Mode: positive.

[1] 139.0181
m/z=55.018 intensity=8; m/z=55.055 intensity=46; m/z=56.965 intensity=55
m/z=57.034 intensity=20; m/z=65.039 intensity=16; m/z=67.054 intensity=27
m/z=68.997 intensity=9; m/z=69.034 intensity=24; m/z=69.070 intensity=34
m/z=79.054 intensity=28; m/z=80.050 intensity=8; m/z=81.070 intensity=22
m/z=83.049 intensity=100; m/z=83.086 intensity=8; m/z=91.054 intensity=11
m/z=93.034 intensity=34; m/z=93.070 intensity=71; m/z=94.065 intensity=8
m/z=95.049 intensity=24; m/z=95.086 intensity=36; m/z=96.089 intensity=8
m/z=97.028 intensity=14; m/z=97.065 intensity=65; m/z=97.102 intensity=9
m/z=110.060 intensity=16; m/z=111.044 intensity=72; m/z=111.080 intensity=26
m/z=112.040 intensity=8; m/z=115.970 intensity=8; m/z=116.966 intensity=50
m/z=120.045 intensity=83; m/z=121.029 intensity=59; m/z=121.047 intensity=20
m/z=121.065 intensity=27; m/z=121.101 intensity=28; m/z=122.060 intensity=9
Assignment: Low-mass fragments fit 65.039 C5H5+. tR 3.4 min.

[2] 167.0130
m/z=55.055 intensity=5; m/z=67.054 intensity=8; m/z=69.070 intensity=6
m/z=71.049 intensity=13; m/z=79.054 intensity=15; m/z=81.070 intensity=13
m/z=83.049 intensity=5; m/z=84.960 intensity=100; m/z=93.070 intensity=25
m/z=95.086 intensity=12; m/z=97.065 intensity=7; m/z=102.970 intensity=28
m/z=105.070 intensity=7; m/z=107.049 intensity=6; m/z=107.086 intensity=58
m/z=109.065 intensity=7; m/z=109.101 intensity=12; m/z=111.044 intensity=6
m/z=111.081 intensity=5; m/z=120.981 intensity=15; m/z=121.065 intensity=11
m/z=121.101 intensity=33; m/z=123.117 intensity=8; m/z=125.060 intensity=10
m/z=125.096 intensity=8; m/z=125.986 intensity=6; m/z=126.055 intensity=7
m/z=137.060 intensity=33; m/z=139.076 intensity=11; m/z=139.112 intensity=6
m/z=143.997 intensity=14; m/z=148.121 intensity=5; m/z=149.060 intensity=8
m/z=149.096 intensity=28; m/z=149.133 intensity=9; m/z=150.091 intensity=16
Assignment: Reads as inorganic or metal-containing ion. A better scan would help confirm this. tR 3.4 min.

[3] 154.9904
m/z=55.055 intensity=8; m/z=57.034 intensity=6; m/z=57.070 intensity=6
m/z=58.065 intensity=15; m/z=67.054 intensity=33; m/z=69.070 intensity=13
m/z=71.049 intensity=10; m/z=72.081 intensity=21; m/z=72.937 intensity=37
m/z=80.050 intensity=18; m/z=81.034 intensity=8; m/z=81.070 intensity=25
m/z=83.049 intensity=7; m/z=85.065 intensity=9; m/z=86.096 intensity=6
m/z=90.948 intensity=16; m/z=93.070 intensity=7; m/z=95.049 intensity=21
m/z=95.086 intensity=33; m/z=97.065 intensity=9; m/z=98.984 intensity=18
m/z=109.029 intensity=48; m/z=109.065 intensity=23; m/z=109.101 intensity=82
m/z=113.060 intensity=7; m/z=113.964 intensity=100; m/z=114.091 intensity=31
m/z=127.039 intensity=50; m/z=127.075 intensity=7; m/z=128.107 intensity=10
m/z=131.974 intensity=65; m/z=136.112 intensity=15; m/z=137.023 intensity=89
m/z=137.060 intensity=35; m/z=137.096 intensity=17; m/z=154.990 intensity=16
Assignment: Likely iron adduct ion: FeC4H7N2O+. tR 3.5 min.

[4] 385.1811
m/z=89.060 intensity=5 label=C4H9O2+; m/z=103.061 intensity=3; m/z=217.081 intensity=7
m/z=241.133 intensity=4; m/z=249.107 intensity=3; m/z=261.107 intensity=71 label=C8H15N5O5+•
m/z=262.110 intensity=4; m/z=263.123 intensity=21 label=C9H16N6NaO2+; m/z=293.133 intensity=56 label=C10H18N6NaO3+
m/z=294.137 intensity=3; m/z=323.144 intensity=45 label=C11H20N6NaO4+; m/z=324.146 intensity=4
m/z=337.159 intensity=100 label=C12H22N6NaO4+; m/z=338.163 intensity=8; m/z=355.170 intensity=15 label=C12H24N6NaO5+
m/z=385.181 intensity=15 label=C13H26N6NaO6+ (precursor)
Assignment: Ion formula probably C13H26N6NaO6+. tR 3.6 min.
Chance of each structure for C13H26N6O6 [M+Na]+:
  COCN(COC)c1nc(N(CO)CO)nc(N(COC)COC)n1, p=32%
  COCN(CO)c1nc(N(CO)COC)nc(N(COC)COC)n1, p=12%
  not listed, p=56%

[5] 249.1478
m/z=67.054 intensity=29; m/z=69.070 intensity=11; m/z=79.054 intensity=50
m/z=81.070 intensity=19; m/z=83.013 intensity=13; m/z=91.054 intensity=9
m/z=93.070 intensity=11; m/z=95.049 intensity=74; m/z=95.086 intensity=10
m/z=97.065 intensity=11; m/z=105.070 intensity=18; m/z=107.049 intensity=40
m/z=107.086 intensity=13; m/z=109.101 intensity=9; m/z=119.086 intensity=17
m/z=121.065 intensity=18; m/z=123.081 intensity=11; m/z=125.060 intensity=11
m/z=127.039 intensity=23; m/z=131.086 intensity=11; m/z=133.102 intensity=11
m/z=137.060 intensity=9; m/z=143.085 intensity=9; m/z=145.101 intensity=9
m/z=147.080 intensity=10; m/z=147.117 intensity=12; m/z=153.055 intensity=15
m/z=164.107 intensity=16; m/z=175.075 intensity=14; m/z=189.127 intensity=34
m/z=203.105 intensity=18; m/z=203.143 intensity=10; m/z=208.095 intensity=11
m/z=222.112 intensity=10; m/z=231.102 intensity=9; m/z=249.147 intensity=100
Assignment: Neutral losses: CH2O2 to 203.143, C2H6O to 203.105, C2H4O2 to 189.127. Tentative formulas, best first: C15H21O3+, score 0.87. If C15H21O3+: assigned ions: 203.143 C14H19O+, 189.127 C13H17O+, 175.075 C11H11O2+, 153.055 C8H9O3+, 147.080 C10H11O+, 145.101 C11H13+, 143.085 C11H11+, 137.060 C8H9O2+, 131.086 C10H11+, 127.039 C6H7O3+, 125.060 C7H9O2+, 123.081 C8H11O+, 121.065 C8H9O+, 119.086 C9H11+, 109.101 C8H13+, 107.086 C8H11+, 107.049 C7H7O+, 105.070 C8H9+, 97.065 C6H9O+, 95.086 C7H11+, 95.049 C6H7O+, 93.070 C7H9+, 91.054 C7H7+, 83.013 C4H3O2+, 81.070 C6H9+, 79.054 C6H7+, 69.070 C5H9+, 67.054 C5H7+. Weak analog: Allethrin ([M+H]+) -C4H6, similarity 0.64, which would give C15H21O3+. tR 3.6 min.

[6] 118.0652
m/z=53.039 intensity=11 label=C4H5+; m/z=55.055 intensity=4; m/z=58.065 intensity=3
m/z=60.045 intensity=3; m/z=72.045 intensity=3; m/z=72.081 intensity=47
m/z=79.054 intensity=3; m/z=91.054 intensity=100 label=C7H7+; m/z=95.049 intensity=24
m/z=105.045 intensity=5; m/z=115.054 intensity=9; m/z=118.065 intensity=93 label=C8H8N+ (precursor)
Assignment: Ion formula probably C8H8N+. Likely class: Benzene and substituted derivatives. tR 3.7 min.

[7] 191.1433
m/z=55.055 intensity=12 label=C4H7+; m/z=57.034 intensity=5 label=C3H5O+; m/z=67.054 intensity=12 label=C5H7+
m/z=69.070 intensity=7 label=C5H9+; m/z=71.049 intensity=13 label=C4H7O+; m/z=79.054 intensity=14 label=C6H7+
m/z=81.034 intensity=5 label=C5H5O+; m/z=81.070 intensity=24 label=C6H9+; m/z=91.054 intensity=14 label=C7H7+
m/z=93.070 intensity=26 label=C7H9+; m/z=95.049 intensity=5 label=C6H7O+; m/z=95.086 intensity=13 label=C7H11+
m/z=97.065 intensity=16 label=C6H9O+; m/z=105.070 intensity=20 label=C8H9+; m/z=107.086 intensity=30 label=C8H11+
m/z=109.065 intensity=5 label=C7H9O+; m/z=117.070 intensity=11 label=C9H9+; m/z=119.086 intensity=30 label=C9H11+
m/z=121.065 intensity=8 label=C8H9O+; m/z=121.101 intensity=11; m/z=131.086 intensity=35 label=C10H11+
m/z=133.101 intensity=17; m/z=135.081 intensity=15 label=C9H11O+; m/z=135.117 intensity=5
m/z=139.982 intensity=8; m/z=145.101 intensity=34 label=C11H13+; m/z=146.105 intensity=5
m/z=147.117 intensity=18; m/z=149.096 intensity=11 label=C10H13O+; m/z=151.112 intensity=5 label=C10H15O+
m/z=163.112 intensity=10 label=C11H15O+; m/z=167.977 intensity=16; m/z=173.096 intensity=9
m/z=173.133 intensity=22 label=C13H17+; m/z=174.055 intensity=40; m/z=191.143 intensity=100 label=C13H19O+ (precursor)
Assignment: Ion formula C13H19O+; adduct and structure open. tR 3.7 min.

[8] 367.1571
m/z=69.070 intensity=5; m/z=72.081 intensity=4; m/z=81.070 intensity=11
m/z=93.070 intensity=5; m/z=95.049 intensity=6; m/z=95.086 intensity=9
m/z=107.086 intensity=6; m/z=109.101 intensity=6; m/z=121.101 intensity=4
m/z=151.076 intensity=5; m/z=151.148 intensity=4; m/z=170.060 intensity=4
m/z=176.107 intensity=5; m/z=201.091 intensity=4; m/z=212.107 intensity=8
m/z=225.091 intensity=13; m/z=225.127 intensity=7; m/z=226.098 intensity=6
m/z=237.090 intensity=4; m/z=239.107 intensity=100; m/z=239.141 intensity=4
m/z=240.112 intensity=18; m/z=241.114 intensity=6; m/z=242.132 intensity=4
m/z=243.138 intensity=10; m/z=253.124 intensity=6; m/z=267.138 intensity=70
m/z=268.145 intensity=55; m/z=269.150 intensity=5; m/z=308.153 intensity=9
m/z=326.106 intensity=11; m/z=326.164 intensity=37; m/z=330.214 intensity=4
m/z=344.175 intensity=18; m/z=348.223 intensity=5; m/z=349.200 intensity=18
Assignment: Low-mass fragments fit 151.076 C9H11O2+, 109.101 C8H13+, 107.086 C8H11+, 95.086 C7H11+, 95.049 C6H7O+, 93.070 C7H9+, 81.070 C6H9+. tR 3.9 min.

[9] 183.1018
m/z=55.055 intensity=2 label=C4H7+; m/z=57.070 intensity=5 label=C4H9+; m/z=67.054 intensity=2 label=C5H7+
m/z=69.070 intensity=2 label=C5H9+; m/z=71.049 intensity=10 label=C4H7O+; m/z=72.081 intensity=12
m/z=81.070 intensity=4 label=C6H9+; m/z=83.049 intensity=3 label=C5H7O+; m/z=93.070 intensity=3 label=C7H9+
m/z=95.049 intensity=3 label=C6H7O+; m/z=95.086 intensity=5 label=C7H11+; m/z=97.065 intensity=5 label=C6H9O+
m/z=100.076 intensity=13; m/z=109.101 intensity=4 label=C8H13+; m/z=111.044 intensity=4 label=C6H7O2+
m/z=113.060 intensity=2 label=C6H9O2+; m/z=113.964 intensity=10; m/z=119.086 intensity=2 label=C9H11+
m/z=123.044 intensity=6 label=C7H7O2+; m/z=123.080 intensity=4 label=C8H11O+; m/z=123.117 intensity=2
m/z=125.060 intensity=8 label=C7H9O2+; m/z=125.096 intensity=4 label=C8H13O+; m/z=131.974 intensity=6
m/z=137.096 intensity=4 label=C9H13O+; m/z=137.133 intensity=3; m/z=139.076 intensity=11 label=C8H11O2+
m/z=141.055 intensity=4 label=C7H9O3+; m/z=141.959 intensity=3; m/z=159.969 intensity=4
m/z=165.055 intensity=4; m/z=165.091 intensity=6 label=C10H13O2+; m/z=165.128 intensity=3
m/z=166.086 intensity=3; m/z=167.070 intensity=7 label=C9H11O3+; m/z=183.102 intensity=100 label=C10H15O3+ (precursor)
Assignment: Ion formula C10H15O3+; adduct and structure open. tR 3.9 min.

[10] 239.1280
m/z=55.055 intensity=5 label=C4H7+; m/z=69.034 intensity=12 label=C4H5O+; m/z=79.054 intensity=7 label=C6H7+
m/z=81.070 intensity=86 label=C6H9+; m/z=83.013 intensity=8 label=C4H3O2+; m/z=83.049 intensity=9 label=C5H7O+
m/z=93.070 intensity=5 label=C7H9+; m/z=95.049 intensity=5 label=C6H7O+; m/z=95.085 intensity=8 label=C7H11+
m/z=99.080 intensity=34 label=C6H11O+; m/z=109.101 intensity=5 label=C8H13+; m/z=111.044 intensity=4 label=C6H7O2+
m/z=111.080 intensity=5 label=C7H11O+; m/z=113.060 intensity=9 label=C6H9O2+; m/z=119.086 intensity=7 label=C9H11+
m/z=123.080 intensity=6 label=C8H11O+; m/z=125.023 intensity=80 label=C6H5O3+; m/z=125.060 intensity=5 label=C7H9O2+
m/z=137.096 intensity=8 label=C9H13O+; m/z=139.075 intensity=20 label=C8H11O2+; m/z=141.055 intensity=34 label=C7H9O3+
m/z=147.080 intensity=4 label=C10H11O+; m/z=153.055 intensity=9 label=C8H9O3+; m/z=153.091 intensity=10 label=C9H13O2+
m/z=163.073 intensity=13; m/z=165.091 intensity=27 label=C10H13O2+; m/z=167.070 intensity=25 label=C9H11O3+
m/z=168.074 intensity=5; m/z=175.112 intensity=6 label=C12H15O+; m/z=181.086 intensity=6 label=C10H13O3+
m/z=183.102 intensity=7 label=C10H15O3+; m/z=198.113 intensity=100; m/z=199.116 intensity=7
m/z=221.082 intensity=21; m/z=221.117 intensity=35 label=C13H17O3+; m/z=239.127 intensity=21 label=C13H19O4+ (precursor)
Assignment: Likely formula C13H18O4 ([M+H]+, ion C13H19O4+). tR 4.0 min.
Chance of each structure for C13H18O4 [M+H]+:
  CC=CCCC(O)Cc1cc(O)c(C)c(=O)o1, p=14%
  not listed, p=86%

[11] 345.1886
m/z=163.073 intensity=41 label=C6H7N6+; m/z=177.088 intensity=100 label=C7H9N6+; m/z=178.092 intensity=4
m/z=207.099 intensity=60; m/z=239.125 intensity=7 label=C9H15N6O2+; m/z=253.141 intensity=5 label=C10H17N6O2+
m/z=269.136 intensity=4; m/z=283.151 intensity=6 label=C11H19N6O3+
Assignment: Ion formula probably C13H25N6O5+. This ion alone may not settle the call. tR 4.0 min.

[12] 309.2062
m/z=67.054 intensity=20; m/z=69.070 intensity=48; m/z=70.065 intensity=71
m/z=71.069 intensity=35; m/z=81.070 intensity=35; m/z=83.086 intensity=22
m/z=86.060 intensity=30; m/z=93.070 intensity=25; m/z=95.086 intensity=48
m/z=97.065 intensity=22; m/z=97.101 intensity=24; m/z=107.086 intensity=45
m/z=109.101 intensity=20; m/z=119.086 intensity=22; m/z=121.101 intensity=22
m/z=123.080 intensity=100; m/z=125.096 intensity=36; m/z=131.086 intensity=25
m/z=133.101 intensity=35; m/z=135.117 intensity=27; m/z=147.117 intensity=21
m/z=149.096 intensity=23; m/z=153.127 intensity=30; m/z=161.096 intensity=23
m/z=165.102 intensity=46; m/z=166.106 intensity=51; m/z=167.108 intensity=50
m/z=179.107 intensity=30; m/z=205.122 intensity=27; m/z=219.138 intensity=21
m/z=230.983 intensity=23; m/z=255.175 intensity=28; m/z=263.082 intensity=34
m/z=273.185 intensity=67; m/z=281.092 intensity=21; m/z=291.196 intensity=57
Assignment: Neutral losses: H2O to 291.196, 2 H2O to 273.185, 3 H2O to 255.175. Low-mass fragments fit 153.127 C10H17O+, 149.096 C10H13O+, 131.086 C10H11+, 125.096 C8H13O+, 123.080 C8H11O+, 119.086 C9H11+, 109.101 C8H13+, 107.086 C8H11+, 97.101 C7H13+, 97.065 C6H9O+, 95.086 C7H11+, 93.070 C7H9+, 86.060 C4H8NO+, 83.086 C6H11+, 81.070 C6H9+, 70.065 C4H8N+, 69.070 C5H9+, 67.054 C5H7+. Commonly read as 70.065 (proline immonium), though other structures fit. tR 4.1 min.

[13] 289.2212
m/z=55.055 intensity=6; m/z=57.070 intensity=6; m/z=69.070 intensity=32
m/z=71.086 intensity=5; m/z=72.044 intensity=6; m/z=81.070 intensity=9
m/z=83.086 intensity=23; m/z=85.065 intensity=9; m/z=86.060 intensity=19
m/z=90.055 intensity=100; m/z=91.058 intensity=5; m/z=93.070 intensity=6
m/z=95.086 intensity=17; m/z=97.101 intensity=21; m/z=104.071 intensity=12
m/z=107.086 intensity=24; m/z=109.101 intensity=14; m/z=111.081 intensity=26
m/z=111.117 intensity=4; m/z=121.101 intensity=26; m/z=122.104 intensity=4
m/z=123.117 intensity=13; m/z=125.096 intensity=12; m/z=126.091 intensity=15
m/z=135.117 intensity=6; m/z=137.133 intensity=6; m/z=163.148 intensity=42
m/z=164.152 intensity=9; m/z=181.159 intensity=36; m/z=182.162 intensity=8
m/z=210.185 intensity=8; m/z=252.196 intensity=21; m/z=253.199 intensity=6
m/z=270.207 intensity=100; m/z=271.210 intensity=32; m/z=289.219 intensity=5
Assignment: Low-mass fragments fit 97.101 C7H13+, 86.060 C4H8NO+, 85.065 C5H9O+, 83.086 C6H11+, 81.070 C6H9+, 72.044 C3H6NO+, 69.070 C5H9+, 57.070 C4H9+, 55.055 C4H7+. tR 4.1 min.

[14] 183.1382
m/z=55.055 intensity=10 label=C4H7+; m/z=57.070 intensity=9 label=C4H9+; m/z=67.054 intensity=10 label=C5H7+
m/z=69.070 intensity=15 label=C5H9+; m/z=81.070 intensity=37 label=C6H9+; m/z=83.013 intensity=31 label=C4H3O2+
m/z=83.086 intensity=13 label=C6H11+; m/z=91.054 intensity=10 label=C7H7+; m/z=93.070 intensity=16 label=C7H9+
m/z=95.049 intensity=12 label=C6H7O+; m/z=95.086 intensity=59 label=C7H11+; m/z=99.044 intensity=15 label=C5H7O2+
m/z=99.080 intensity=16 label=C6H11O+; m/z=107.086 intensity=11 label=C8H11+; m/z=109.065 intensity=56 label=C7H9O+
m/z=109.101 intensity=27 label=C8H13+; m/z=111.080 intensity=10 label=C7H11O+; m/z=113.060 intensity=28 label=C6H9O2+
m/z=113.964 intensity=10; m/z=121.065 intensity=29 label=C8H9O+; m/z=123.044 intensity=27
m/z=123.080 intensity=11 label=C8H11O+; m/z=123.117 intensity=15; m/z=125.060 intensity=11 label=C7H9O2+
m/z=125.096 intensity=62 label=C8H13O+; m/z=127.075 intensity=25 label=C7H11O2+; m/z=137.060 intensity=100
m/z=137.096 intensity=9 label=C9H13O+; m/z=137.133 intensity=98 label=C10H17+; m/z=139.075 intensity=49 label=C8H11O2+
m/z=147.044 intensity=9; m/z=147.117 intensity=9; m/z=165.055 intensity=95
m/z=165.091 intensity=10; m/z=165.127 intensity=60 label=C11H17O+; m/z=183.138 intensity=27 label=C11H19O2+ (precursor)
Assignment: Likely formula C11H18O2 ([M+H]+, ion C11H19O2+). tR 4.1 min.

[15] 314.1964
m/z=69.034 intensity=5 label=C4H5O+; m/z=69.070 intensity=100 label=C5H9+; m/z=81.070 intensity=5 label=C6H9+
m/z=83.086 intensity=4; m/z=86.060 intensity=26 label=C4H8NO+; m/z=87.044 intensity=4 label=C4H7O2+
m/z=95.086 intensity=5 label=C7H11+; m/z=97.065 intensity=4; m/z=99.044 intensity=49 label=C5H7O2+
m/z=104.071 intensity=15 label=C4H10NO2+; m/z=105.070 intensity=6 label=C8H9+; m/z=107.086 intensity=16 label=C8H11+
m/z=111.080 intensity=3; m/z=113.060 intensity=6 label=C6H9O2+; m/z=115.075 intensity=9 label=C6H11O2+
m/z=121.101 intensity=17; m/z=123.080 intensity=3; m/z=123.117 intensity=41
m/z=127.075 intensity=14 label=C7H11O2+; m/z=133.101 intensity=5; m/z=137.133 intensity=7 label=C10H17+
m/z=141.091 intensity=7 label=C8H13O2+; m/z=147.117 intensity=48; m/z=149.096 intensity=5 label=C10H13O+
m/z=151.112 intensity=3; m/z=165.127 intensity=87 label=C11H17O+; m/z=166.131 intensity=5
m/z=175.112 intensity=11; m/z=183.138 intensity=74 label=C11H19O2+; m/z=184.141 intensity=5
m/z=193.122 intensity=40 label=C12H17O2+; m/z=211.133 intensity=58 label=C12H19O3+; m/z=212.136 intensity=4
m/z=229.144 intensity=49 label=C12H21O4+; m/z=230.147 intensity=3; m/z=314.196 intensity=52 label=C16H28NO5+ (precursor)
Assignment: Ion formula probably C16H28NO5+. A better scan would help confirm this. tR 4.2 min.

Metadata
Species: Alternaria
MS platform: Q Exactive
Preparation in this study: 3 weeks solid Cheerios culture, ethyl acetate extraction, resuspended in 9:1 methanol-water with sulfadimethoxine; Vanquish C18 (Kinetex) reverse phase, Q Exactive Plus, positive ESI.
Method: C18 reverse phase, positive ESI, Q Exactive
Extract: ethyl acetate
Material: fungal culture extract
Time: 3 weeks
Data set: Chemical and Genetic Fungal Diversity
